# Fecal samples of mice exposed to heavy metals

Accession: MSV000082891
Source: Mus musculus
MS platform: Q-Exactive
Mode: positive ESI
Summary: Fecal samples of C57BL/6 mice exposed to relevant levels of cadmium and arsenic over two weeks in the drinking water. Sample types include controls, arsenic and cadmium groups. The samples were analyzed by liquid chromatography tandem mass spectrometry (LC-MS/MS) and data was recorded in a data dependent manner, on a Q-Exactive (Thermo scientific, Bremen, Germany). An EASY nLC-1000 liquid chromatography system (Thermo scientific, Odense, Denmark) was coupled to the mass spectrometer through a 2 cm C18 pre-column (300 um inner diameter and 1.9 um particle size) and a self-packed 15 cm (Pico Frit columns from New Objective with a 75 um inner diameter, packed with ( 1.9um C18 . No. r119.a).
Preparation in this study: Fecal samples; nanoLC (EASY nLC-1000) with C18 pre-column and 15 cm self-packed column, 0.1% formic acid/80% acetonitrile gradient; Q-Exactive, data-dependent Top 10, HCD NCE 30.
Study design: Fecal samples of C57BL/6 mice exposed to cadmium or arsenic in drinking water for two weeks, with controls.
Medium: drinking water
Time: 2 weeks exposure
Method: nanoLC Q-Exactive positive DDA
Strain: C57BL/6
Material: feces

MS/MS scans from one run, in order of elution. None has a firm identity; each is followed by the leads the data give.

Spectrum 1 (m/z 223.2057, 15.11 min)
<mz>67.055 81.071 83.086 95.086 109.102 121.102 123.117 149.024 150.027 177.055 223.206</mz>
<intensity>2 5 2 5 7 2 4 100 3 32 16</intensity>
The ion is C15H27O+. Some main peaks are unassigned, so the spectrum may be mixed.

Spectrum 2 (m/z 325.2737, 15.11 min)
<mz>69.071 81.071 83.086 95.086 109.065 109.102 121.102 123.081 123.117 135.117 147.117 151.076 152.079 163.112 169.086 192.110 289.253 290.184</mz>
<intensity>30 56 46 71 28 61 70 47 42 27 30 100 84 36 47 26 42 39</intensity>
C20H37O3+; most likely C20H36O3 as [M+H]+. No structure assigned.
Peak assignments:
69.071 C5H9+
81.071 C6H9+
83.086 C6H11+
95.086 C7H11+
109.065 C7H9O+
109.102 C8H13+
121.102 C9H13+
123.081 C8H11O+
123.117 C9H15+
135.117 C10H15+
147.117 C11H15+
151.076 C9H11O2+
163.112 C11H15O+
169.086 C9H13O3+
289.253 C20H33O+

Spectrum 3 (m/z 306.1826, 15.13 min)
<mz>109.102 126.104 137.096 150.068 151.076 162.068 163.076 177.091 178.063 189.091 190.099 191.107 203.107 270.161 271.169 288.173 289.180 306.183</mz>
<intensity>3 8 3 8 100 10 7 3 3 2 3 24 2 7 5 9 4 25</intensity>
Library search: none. Ranked ion formulas (unconfirmed): C16H24N3O3+ (100% of fragment height). Top candidate: [M+H]+ of C16H23N3O3. If C16H24N3O3+: peaks explained: 288.173 C16H22N3O2+, 270.161 C16H20N3O+, 191.107 C12H15O2+, 163.076 C10H11O2+, 162.068 C8H8N3O+, 151.076 C9H11O2+.

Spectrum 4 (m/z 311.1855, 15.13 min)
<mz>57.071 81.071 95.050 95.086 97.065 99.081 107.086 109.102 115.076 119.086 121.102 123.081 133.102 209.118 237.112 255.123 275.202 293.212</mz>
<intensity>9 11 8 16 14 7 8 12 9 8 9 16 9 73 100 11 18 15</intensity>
C17H27O5+; most likely C17H26O5 as [M+H]+. No structure assigned.
Peak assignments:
57.071 C4H9+
81.071 C6H9+
95.050 C6H7O+
95.086 C7H11+
97.065 C6H9O+
99.081 C6H11O+
107.086 C8H11+
109.102 C8H13+
115.076 C6H11O2+
119.086 C9H11+
121.102 C9H13+
123.081 C8H11O+
133.102 C10H13+
209.118 C12H17O3+
237.112 C13H17O4+
255.123 C13H19O5+

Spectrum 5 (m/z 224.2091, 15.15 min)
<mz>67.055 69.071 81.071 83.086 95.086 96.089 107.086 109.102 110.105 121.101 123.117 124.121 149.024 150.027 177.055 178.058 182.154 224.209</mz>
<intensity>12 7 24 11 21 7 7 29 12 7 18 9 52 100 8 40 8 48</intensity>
The ion is C15H27O+. The selected precursor is its M+1 isotope peak.

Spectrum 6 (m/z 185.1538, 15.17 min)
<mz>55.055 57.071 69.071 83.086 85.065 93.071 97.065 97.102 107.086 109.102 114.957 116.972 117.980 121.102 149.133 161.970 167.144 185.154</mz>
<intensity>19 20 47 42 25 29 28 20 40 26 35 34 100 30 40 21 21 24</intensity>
C11H21O2+; most likely C11H20O2 as [M+H]+. No structure assigned.
Peak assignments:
55.055 C4H7+
57.071 C4H9+
69.071 C5H9+
83.086 C6H11+
85.065 C5H9O+
93.071 C7H9+
97.065 C6H9O+
97.102 C7H13+
107.086 C8H11+
109.102 C8H13+
121.102 C9H13+
149.133 C11H17+
167.144 C11H19O+
185.154 precursor

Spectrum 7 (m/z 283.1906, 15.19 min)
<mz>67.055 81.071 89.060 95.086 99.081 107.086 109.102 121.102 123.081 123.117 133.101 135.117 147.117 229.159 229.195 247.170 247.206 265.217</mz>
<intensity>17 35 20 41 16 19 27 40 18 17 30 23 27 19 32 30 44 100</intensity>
The ion is C16H27O4+.
Peak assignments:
67.055 C5H7+
81.071 C6H9+
95.086 C7H11+
99.081 C6H11O+
107.086 C8H11+
109.102 C8H13+
121.102 C9H13+
123.081 C8H11O+
123.117 C9H15+
133.101 C10H13+
135.117 C10H15+
147.117 C11H15+
229.159 C16H21O+
247.170 C16H23O2+

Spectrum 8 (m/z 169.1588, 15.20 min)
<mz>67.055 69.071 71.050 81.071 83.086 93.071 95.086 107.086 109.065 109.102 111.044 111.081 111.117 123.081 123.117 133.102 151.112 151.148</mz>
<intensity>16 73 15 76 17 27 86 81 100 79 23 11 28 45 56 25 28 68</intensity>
C11H21O+; most likely C11H20O as [M+H]+. No structure assigned.
Ranked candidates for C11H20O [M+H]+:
9% 4,8-Dimethylnona-3,7-dien-2-ol, CC(C)=CCCC(C)=CC(C)O
7% 5,7-dimethylnon-5-en-2-one, CCC(C)C=C(C)CCC(C)=O
6% 6,8-dimethylnon-5-en-2-one, CC(=O)CCC=C(C)CC(C)C
6% 5-methyldec-5-en-2-one, CCCCC=C(C)CCC(C)=O
72% not listed
Peak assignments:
67.055 C5H7+
69.071 C5H9+
71.050 C4H7O+
81.071 C6H9+
83.086 C6H11+
95.086 C7H11+
107.086 C8H11+
109.102 C8H13+
111.081 C7H11O+
111.117 C8H15+
123.117 C9H15+
151.148 C11H19+
